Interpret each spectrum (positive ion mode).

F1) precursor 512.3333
Top (60-100%): 184.075. High (25-60%): 104.106 [C5H14NO+]. Mid (5-25%): 125.001 [C2H6O4P+]	172.068	185.073	512.329 [precursor]. Low (0-5%): 86.097 [C5H12N+]	126.035	237.221	258.112	263.176	278.987	295.166.
Interpretation: Best ion formula, uncertain: C24H51NO8P+. The call may need more than this one scan. Confidence 0.56. RT = 6.2 min

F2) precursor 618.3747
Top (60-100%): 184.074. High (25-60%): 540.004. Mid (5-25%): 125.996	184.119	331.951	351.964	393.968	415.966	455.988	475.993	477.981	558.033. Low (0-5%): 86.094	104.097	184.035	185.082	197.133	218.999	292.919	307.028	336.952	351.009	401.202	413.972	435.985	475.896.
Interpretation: Best ion formula, uncertain: C31H57NO9P+. Class: Glycerophospholipids. Confidence 0.73. RT = 6.8 min

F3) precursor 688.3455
Top (60-100%): 385.275 [C25H37O3+]. High (25-60%): 184.074	188.093 [C8H14NO4+]. Mid (5-25%): 86.061 [C4H8NO+]	95.085 [C7H11+]	107.085 [C8H11+]	110.058	110.074	140.070 [C7H10NO2+]	152.070 [C8H10NO2+]	153.075	159.120	170.077	186.134	206.015	206.109	211.149 [C16H19+]	220.031	257.185	342.095	354.277	361.269	386.283 [C21H41NO3P+]	388.283 [C24H38NO3+]	481.228	482.236	526.292 [C27H45NO7P+]	566.285 [C29H45NO8P+].
Interpretation: Best ion formula, uncertain: C33H55NO12P+. Confidence 0.52. RT = 6.2 min.
Chance of each structure for C33H54NO12P [M+H]+: CCC=CCC=CCC=CCC=CCC=CCC=CCCC(=O)OCC(O)COP(=O)(O)OCCNCC1(O)OCC(O)C(O)C1O (20%); CCC=CCC=CCC=CCC=CCC=CCC=CCCC(=O)OC(CO)COP(=O)(O)OCCNCC1(O)OCC(O)C(O)C1O (10%); not listed (70%)

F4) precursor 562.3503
Top (60-100%): 184.072. Mid (5-25%): 86.097 [C5H12N+]	104.104	125.000 [C2H6O4P+]	185.077	544.345	545.340. Low (0-5%): 119.085	126.004	143.042	160.113	186.073	242.075.
Interpretation: C28H53NO8P+; most likely C28H52NO8P as [M+H]+. No structure assigned. Class: Glycerophospholipids. This scan alone may not settle the call. Confidence 0.74. RT = 5.7 min

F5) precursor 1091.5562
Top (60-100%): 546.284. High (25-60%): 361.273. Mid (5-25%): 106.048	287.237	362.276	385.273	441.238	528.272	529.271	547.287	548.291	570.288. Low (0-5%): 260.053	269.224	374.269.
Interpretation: Ion formula C52H89N2O18P2+; adduct and structure open. This ion alone may not settle the call. Some main peaks are unassigned, so the spectrum may be mixed. RT = 6.3 min

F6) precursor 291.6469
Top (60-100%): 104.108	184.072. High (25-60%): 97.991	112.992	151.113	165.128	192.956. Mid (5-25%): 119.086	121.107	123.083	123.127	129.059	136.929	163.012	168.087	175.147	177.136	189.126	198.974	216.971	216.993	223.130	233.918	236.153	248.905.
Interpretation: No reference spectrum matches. Formula: undetermined. RT = 6.5 min

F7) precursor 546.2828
Top (60-100%): 98.983 [H4O4P+]	184.073. High (25-60%): 88.039 [C3H6NO2+]	105.069 [C8H9+]	106.050 [C3H8NO3+]	119.086 [C9H11+]	133.102 [C10H13+]	173.021 [C3H10O6P+]	203.180 [C15H23+]	361.274 [C23H37O3+]. Mid (5-25%): 91.054 [C7H7+]	95.086 [C7H11+]	107.086 [C8H11+]	117.070 [C9H9+]	121.100 [C9H13+]	131.085 [C10H11+]	145.102 [C11H13+]	147.118 [C11H15+]	155.011 [C3H8O5P+]	157.100 [C12H13+]	161.133 [C12H17+]	171.115 [C13H15+]	189.161	200.147	269.225 [C20H29+]	287.234 [C20H31O+]	362.274	374.266.
Interpretation: Tentatively the lipid LPS 20:4 (C26H44NO9P, [M+H]+). Confidence 0.58. RT = 6.4 min

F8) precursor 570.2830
Top (60-100%): 385.274 [C25H37O3+]. High (25-60%): 91.054 [C7H7+]	207.997. Mid (5-25%): 93.070 [C7H9+]	95.086 [C7H11+]	104.105	105.069 [C8H9+]	107.085 [C8H11+]	117.067	119.087	121.064 [C8H9O+]	129.072	130.071	131.087	133.104	135.122	141.074	145.099	147.086	149.098	169.103	173.023	184.071	194.995	203.179 [C15H23+]	361.269	384.258	386.276.
Interpretation: Best ion formula, uncertain: C28H45NO9P+. Class: Glycerophospholipids. Confidence 0.84. RT = 6.2 min

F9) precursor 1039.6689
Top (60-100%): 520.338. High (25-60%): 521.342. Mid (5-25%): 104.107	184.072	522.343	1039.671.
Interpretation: Best ion formula, uncertain: C52H101N2O14P2+. This scan alone may not settle the call. Some main peaks are unassigned, so the spectrum may be mixed. RT = 6.5 min

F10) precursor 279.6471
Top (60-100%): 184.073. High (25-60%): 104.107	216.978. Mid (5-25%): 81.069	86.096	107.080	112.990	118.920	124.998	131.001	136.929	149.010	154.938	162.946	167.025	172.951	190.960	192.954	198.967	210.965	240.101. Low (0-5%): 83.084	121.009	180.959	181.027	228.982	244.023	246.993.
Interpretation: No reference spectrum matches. Formula: undetermined. RT = 6.5 min

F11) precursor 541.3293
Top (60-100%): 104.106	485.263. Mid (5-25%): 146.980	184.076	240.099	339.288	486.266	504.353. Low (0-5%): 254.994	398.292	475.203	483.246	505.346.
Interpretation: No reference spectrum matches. Formula: undetermined. Neutral losses: C4H8 to 485.263. By mass alone: 104.106 C5H14NO+. Possible markers: 104.106 (choline). RT = 6.9 min

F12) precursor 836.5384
Top (60-100%): 518.322 [C26H49NO7P+]. High (25-60%): 104.107 [C5H14NO+]	459.249	519.324. Mid (5-25%): 184.072	460.250	520.323. Low (0-5%): 461.252	518.234.
Interpretation: Best ion formula, uncertain: C46H79NO10P+. This scan alone may not settle the call. Confidence 0.53. RT = 6.7 min

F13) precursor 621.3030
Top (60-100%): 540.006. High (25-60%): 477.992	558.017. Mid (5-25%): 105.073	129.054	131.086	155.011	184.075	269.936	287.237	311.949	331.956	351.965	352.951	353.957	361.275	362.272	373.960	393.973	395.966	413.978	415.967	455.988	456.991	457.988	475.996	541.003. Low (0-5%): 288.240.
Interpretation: Ion formula C29H50O12P+; adduct and structure open. This scan alone may not settle the call. Some main peaks are unassigned, so the spectrum may be mixed. RT = 6.2 min

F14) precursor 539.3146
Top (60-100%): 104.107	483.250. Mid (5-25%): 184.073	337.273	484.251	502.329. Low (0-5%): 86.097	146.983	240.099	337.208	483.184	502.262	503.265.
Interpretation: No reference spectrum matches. Formula: undetermined. Neutral losses: C4H8 to 483.250. By mass alone: 104.107 C5H14NO+. Possible markers: 104.107 (choline). RT = 6.5 min

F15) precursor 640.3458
Top (60-100%): 337.277. High (25-60%): 152.070 [C8H10NO2+]	188.092 [C8H14NO4+]	338.279. Mid (5-25%): 97.026	106.065 [C7H8N+]	110.057	134.059 [C8H8NO+]	140.074	170.080 [C8H12NO3+]	173.026	206.102 [C8H16NO5+]	216.065 [C12H10NO3+]	220.040	263.228	276.064	324.076 [C18H15NO3P+]	337.236 [C20H33O4+]	478.288 [C23H45NO7P+]	556.306	604.331. Low (0-5%): 94.073	122.063	137.129	184.072	261.260	445.987	460.276.
Interpretation: [M+H]+ of C29H54NO12P; a weak lead is CCCCCC=CCC=CCCCCCCCC(=O)OCC(O)COP(=O)(O)OCCNCC1(O)OCC(O)C(O)C1O or something close to it. Class: Glycerophospholipids. Confidence 0.51. RT = 6.2 min.
Chance of each structure for C29H54NO12P [M+H]+: CCCCCC=CCC=CCCCCCCCC(=O)OCC(O)COP(=O)(O)OCCNCC1(O)OCC(O)C(O)C1O (44%); CCCCCC=CCC=CCCCCCCCC(=O)OC(CO)COP(=O)(O)OCCNCC1(O)OCC(O)C(O)C1O (27%); Hexosyl LPE 18:2, CCCCCC=CCC=CCCCCCCCC(=O)OC(CO)COP(=O)(O)OCCNC1OC(CO)C(O)C(O)C1O (6%); not listed (23%)

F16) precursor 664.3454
Top (60-100%): 361.274 [C23H37O3+]. High (25-60%): 188.092 [C8H14NO4+]. Mid (5-25%): 91.056	104.069 [C4H10NO2+]	119.086 [C9H11+]	121.101 [C9H13+]	123.079 [C8H11O+]	129.054 [C6H9O3+]	131.085 [C10H11+]	134.059 [C8H8NO+]	140.069	152.070 [C8H10NO2+]	184.073	189.097	189.164 [C14H21+]	203.179 [C15H23+]	206.100 [C8H16NO5+]	216.065 [C12H10NO3+]	220.035 [C7H11NO5P+]	294.072 [C10H17NO7P+]	324.096	361.206	362.279	484.281 [C25H43NO6P+]	502.291 [C25H45NO7P+]	562.292 [C30H45NO7P+]	580.305 [C30H47NO8P+ (CH8O4 lost)]	622.027.
Interpretation: C31H55NO12P+; most likely C31H54NO12P as [M+H]+. No structure assigned. This scan alone may not settle the call. Confidence 0.74. RT = 6.2 min.
Chance of each structure for C31H54NO12P [M+H]+: CCCCCC=CCC=CCC=CCC=CCCCC(=O)OC(CO)COP(=O)(O)OCCNCC1(O)OCC(O)C(O)C1O (in silico) (9%); CCCCCC=CCC=CCC=CCC=CCCCC(=O)OCC(O)COP(=O)(O)OCCNCC1(O)OCC(O)C(O)C1O (in silico) (5%); not listed (86%)

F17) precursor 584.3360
Top (60-100%): 184.073. Mid (5-25%): 86.100	104.107 [C5H14NO+]	124.999 [C2H6O4P+]	185.076	455.981	558.030. Low (0-5%): 86.085	110.071	125.989	184.040	303.123	360.037	421.126	550.324	567.324.
Interpretation: Tentatively the lipid LPC 22:6;O (C30H50NO8P, [M+H]+). Confidence 0.55. RT = 5.7 min

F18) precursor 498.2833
Top (60-100%): 313.274 [C19H37O3+]. High (25-60%): 155.011 [C3H8O5P+]	184.074	314.273. Mid (5-25%): 81.070 [C6H9+]	88.038 [C3H6NO2+]	95.086 [C7H11+]	98.982	106.048	109.102	173.022	239.246	257.250	280.261 [C18H34NO+]	313.201 [C17H29O5+]	315.288 [C19H39O3+]. Low (0-5%): 140.001	155.106 [C9H15O2+]	174.022	186.020	198.945	240.229	253.271	259.114	265.106 [C14H17O5+]	326.249	329.151	342.254.
Interpretation: Likely the lipid LPS 16:0 (C22H44NO9P, [M+H]+). Confidence 0.71. RT = 6.5 min

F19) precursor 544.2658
Top (60-100%): 184.073. Mid (5-25%): 95.083	98.985 [H4O4P+]	105.072	119.084 [C9H11+]	129.053	135.115 [C10H15+]	148.120	159.114	171.115	173.021 [C3H10O6P+]	173.129	201.166	218.039	226.176	239.177 [C11H28O3P+]	359.252. Low (0-5%): 106.031	121.114	161.126	178.126	183.110	186.140	202.162.
Interpretation: Likely the lipid LPS 20:5 (C26H42NO9P, [M+H]+). This scan alone may not settle the call. Confidence 0.71. RT = 6.1 min

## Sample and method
Sample origin: Mus musculus
Mass spectrometer: maXis
Study design: Blood samples from antibiotic-treated mice were profiled by mass spectrometry.
Method: maXis qTOF
Material: blood
Dataset: Antibiotic Mice blood 2.11.19
